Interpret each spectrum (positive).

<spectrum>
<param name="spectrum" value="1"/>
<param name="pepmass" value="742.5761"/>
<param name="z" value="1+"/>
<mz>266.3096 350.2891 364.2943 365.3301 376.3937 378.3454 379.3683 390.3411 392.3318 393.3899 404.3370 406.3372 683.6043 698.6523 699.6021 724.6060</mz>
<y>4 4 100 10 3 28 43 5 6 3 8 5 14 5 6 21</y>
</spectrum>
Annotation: Best ion formula, uncertain: C42H81NO7P+. This scan alone may not settle the call. It comes off at 22.8 min.

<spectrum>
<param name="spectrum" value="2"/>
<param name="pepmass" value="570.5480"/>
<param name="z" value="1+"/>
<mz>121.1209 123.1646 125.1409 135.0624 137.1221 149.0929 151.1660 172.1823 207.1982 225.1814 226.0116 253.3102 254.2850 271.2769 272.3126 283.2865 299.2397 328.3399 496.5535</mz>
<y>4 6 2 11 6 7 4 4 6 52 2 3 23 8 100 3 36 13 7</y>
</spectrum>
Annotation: Best ion formula, uncertain: C35H72NO4+. This scan alone may not settle the call. Much of the strong signal is not assigned to this ion. It comes off at 22.8 min.

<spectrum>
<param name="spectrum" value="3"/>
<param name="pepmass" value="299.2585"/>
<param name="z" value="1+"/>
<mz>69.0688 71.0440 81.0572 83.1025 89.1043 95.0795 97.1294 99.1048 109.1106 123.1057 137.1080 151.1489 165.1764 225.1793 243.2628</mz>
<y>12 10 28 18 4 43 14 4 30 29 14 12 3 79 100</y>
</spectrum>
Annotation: Ion formula C18H35O3+; adduct and structure open. This scan alone may not settle the call. Much of the strong signal is not assigned to this ion. It comes off at 22.8 min.

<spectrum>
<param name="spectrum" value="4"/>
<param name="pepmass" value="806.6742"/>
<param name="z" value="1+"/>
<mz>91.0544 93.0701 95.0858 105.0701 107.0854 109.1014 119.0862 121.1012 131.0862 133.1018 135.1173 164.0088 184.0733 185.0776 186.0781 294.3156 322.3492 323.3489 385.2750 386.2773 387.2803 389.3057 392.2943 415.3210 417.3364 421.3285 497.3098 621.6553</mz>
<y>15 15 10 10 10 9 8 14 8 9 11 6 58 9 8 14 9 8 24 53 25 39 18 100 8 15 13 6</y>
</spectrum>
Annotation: Fragments with one fitting formula: 135.1173 C10H15+, 133.1018 C10H13+, 131.0862 C10H11+, 121.1012 C9H13+, 119.0862 C9H11+, 109.1014 C8H13+, 107.0854 C8H11+, 105.0701 C8H9+, 95.0858 C7H11+, 93.0701 C7H9+, 91.0544 C7H7+. It comes off at 22.9 min.

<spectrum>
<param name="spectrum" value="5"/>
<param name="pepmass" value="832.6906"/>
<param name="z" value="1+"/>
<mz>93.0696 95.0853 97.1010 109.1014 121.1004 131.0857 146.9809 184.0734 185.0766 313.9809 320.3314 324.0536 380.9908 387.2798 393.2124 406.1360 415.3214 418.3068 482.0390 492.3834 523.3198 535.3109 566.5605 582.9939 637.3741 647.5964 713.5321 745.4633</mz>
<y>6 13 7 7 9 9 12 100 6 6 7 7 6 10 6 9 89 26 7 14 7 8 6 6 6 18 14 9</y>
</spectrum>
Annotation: Fragments with one fitting formula: 131.0857 C10H11+, 109.1014 C8H13+, 97.1010 C7H13+, 95.0853 C7H11+, 93.0696 C7H9+. It comes off at 23.0 min.

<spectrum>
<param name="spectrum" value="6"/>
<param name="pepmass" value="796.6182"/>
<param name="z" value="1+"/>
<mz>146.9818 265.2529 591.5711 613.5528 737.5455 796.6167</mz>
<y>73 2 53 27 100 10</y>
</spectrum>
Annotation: Best ion formula, uncertain: C44H88NNaO7P+. It comes off at 23.1 min.
Fragment ions: m/z 146.9818 C2H5NaO4P+; m/z 613.5528 C39H74NaO3+; m/z 737.5455 C41H79NaO7P+ (loss of C3H9N); m/z 796.6167 precursor

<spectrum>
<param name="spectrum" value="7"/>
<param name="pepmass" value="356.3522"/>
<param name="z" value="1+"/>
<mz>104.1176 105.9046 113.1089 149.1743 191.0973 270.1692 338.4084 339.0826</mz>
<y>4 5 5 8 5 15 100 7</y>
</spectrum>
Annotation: Best ion formula, uncertain: C22H46NO2+. Much of the strong signal is not assigned to this ion. It comes off at 23.1 min.

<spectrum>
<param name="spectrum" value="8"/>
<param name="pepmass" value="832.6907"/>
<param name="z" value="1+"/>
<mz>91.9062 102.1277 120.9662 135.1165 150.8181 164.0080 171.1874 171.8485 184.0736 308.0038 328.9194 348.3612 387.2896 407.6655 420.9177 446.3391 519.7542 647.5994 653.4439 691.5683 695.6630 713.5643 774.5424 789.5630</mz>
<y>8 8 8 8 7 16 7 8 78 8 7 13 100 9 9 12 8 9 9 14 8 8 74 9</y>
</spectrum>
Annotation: Fragments with one fitting formula: 135.1165 C10H15+, 102.1277 C6H16N+. It comes off at 23.2 min.

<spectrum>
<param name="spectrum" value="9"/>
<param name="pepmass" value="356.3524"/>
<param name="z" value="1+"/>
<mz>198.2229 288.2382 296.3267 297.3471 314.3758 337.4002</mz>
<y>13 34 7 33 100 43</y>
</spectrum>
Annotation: Ion formula C22H46NO2+; adduct and structure open. Much of the strong signal is not assigned to this ion. It comes off at 23.3 min.

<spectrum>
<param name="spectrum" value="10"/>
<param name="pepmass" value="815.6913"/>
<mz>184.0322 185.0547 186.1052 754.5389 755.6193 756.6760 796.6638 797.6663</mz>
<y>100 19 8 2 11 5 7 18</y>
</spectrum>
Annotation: A weak lead: SM 42:2;O2, C47H93N2O6P, [M+H]+. What was isolated is the M+2 isotope of that ion. It comes off at 23.3 min.

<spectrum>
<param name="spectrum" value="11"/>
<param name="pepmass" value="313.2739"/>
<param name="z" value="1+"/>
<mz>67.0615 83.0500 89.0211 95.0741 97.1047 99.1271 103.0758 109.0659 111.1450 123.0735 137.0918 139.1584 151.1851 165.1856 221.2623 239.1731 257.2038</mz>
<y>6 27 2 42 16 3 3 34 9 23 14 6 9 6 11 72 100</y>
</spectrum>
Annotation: Best ion formula, uncertain: C19H37O3+. This scan alone may not settle the call. Much of the strong signal is not assigned to this ion. It comes off at 23.4 min.

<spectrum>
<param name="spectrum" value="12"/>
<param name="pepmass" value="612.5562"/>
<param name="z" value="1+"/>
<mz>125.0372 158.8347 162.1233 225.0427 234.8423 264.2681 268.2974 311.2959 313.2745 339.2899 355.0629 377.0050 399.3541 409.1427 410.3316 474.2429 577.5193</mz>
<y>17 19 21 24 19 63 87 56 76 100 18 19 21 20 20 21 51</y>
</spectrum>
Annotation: Ion formula C37H74NO5+; adduct and structure open. Class: Glycerolipids. This scan alone may not settle the call. It comes off at 23.4 min.
Fragment ions: m/z 264.2681 C18H34N+; m/z 311.2959 C20H39O2+; m/z 313.2745 C19H37O3+; m/z 339.2899 C21H39O3+; m/z 577.5193 C37H69O4+ (loss of H2O + NH3)

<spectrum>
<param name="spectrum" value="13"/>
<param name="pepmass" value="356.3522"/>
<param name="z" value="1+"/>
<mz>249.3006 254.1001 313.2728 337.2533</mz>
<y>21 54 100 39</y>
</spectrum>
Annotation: Ion formula C22H46NO2+; adduct and structure open. It comes off at 23.4 min.

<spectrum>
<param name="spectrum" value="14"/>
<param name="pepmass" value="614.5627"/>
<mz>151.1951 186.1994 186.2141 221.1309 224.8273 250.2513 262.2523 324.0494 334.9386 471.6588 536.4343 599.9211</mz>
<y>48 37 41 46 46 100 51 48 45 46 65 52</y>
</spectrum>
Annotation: Best ion formula, uncertain: C37H74NO5+. What was isolated is the M+2 isotope of that ion. It comes off at 23.5 min.

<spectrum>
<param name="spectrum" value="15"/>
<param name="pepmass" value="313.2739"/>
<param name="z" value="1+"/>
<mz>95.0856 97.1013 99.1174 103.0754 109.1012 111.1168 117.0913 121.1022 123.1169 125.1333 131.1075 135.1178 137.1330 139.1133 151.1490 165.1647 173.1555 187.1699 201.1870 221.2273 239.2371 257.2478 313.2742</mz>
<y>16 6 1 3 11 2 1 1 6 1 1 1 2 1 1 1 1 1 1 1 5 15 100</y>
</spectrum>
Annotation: A weak lead: MG 16:0, C19H38O4, [M+H-H2O]+. It comes off at 23.5 min.
Fragment ions: m/z 95.0856 C7H11+; m/z 97.1013 C7H13+; m/z 103.0754 C5H11O2+; m/z 109.1012 C8H13+; m/z 111.1168 C8H15+; m/z 117.0913 C6H13O2+; m/z 121.1022 C9H13+; m/z 123.1169 C9H15+; m/z 125.1333 C9H17+; m/z 135.1178 C10H15+; m/z 137.1330 C10H17+; m/z 151.1490 C11H19+; m/z 165.1647 C12H21+; m/z 187.1699 C11H23O2+; m/z 221.2273 C16H29+ (loss of C3H8O3); m/z 239.2371 C16H31O+ (loss of C3H6O2); m/z 257.2478 C16H33O2+ (loss of C3H4O); m/z 313.2742 precursor

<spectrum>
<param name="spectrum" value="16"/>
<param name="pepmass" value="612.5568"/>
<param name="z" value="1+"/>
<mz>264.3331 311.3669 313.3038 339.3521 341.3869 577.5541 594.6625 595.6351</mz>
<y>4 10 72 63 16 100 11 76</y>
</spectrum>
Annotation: Ion formula C37H74NO5+; adduct and structure open. This scan alone may not settle the call. Much of the strong signal is not assigned to this ion. It comes off at 23.5 min.

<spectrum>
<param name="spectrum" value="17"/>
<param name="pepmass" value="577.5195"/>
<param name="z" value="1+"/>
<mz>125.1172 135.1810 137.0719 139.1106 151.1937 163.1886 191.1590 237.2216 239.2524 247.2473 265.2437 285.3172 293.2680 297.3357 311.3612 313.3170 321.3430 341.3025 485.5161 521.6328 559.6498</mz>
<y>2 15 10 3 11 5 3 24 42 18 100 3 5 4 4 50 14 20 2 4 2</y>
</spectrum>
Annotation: Best ion formula, uncertain: C37H69O4+. Much of the strong signal is not assigned to this ion. It comes off at 23.6 min.

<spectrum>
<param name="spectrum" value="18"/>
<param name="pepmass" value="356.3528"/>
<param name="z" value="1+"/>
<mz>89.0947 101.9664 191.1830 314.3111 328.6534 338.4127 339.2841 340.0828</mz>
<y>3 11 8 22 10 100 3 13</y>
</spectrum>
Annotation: Best ion formula, uncertain: C22H46NO2+. Much of the strong signal is not assigned to this ion. It comes off at 23.6 min.

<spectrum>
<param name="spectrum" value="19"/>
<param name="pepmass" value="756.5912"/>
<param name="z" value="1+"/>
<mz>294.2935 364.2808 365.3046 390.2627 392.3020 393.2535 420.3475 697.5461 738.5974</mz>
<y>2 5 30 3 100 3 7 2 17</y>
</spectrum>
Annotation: Ion formula C43H83NO7P+; adduct and structure open. It comes off at 23.6 min.

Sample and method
Organism: Homo sapiens
MS platform: LTQ Orbitrap Velos
Time: 48 h
Material: cells
Strain: HEK293T
Treatment: viral protein NSP8 plasmid
Dataset: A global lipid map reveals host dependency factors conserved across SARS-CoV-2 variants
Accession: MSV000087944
